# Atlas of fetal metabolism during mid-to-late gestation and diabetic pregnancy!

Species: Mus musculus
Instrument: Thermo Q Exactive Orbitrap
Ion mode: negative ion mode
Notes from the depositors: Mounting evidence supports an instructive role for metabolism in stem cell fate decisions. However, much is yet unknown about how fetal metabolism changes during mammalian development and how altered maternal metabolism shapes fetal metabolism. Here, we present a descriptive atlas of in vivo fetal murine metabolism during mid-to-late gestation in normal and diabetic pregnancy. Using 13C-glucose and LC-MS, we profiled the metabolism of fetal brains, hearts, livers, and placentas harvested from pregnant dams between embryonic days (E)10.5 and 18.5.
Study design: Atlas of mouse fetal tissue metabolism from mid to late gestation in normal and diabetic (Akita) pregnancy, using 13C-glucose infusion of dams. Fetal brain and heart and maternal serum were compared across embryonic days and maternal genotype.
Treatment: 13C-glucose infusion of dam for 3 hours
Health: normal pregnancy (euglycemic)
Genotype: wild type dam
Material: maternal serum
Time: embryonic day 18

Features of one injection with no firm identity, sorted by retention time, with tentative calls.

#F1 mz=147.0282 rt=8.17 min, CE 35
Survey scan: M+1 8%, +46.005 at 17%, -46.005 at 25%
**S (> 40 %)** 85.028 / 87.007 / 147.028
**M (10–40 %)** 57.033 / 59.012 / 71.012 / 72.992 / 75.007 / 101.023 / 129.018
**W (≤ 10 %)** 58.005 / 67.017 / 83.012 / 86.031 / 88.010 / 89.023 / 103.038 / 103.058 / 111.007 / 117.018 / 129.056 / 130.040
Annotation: The ion is C5H7O5-. Much of the strong signal is not assigned to this ion.

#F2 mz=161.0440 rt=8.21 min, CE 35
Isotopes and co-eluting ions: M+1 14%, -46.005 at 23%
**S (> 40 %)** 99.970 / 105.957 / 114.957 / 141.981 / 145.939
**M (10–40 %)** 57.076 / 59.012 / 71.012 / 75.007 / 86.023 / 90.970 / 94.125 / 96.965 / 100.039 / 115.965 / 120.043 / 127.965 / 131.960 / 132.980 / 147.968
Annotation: Ion formula probably C6H9O5-. This scan alone may not settle the call. Much of the strong signal is not assigned to this ion.

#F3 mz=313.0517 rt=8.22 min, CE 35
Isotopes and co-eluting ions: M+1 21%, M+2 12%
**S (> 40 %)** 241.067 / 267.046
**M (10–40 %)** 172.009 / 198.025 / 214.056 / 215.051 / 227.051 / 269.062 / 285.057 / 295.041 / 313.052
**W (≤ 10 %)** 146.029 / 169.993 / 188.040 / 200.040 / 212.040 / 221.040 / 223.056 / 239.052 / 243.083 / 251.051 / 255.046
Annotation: Losses from the precursor: H2O to 295.041, CO to 285.057, CH2O2 to 267.046, C3H2O3 to 227.051.
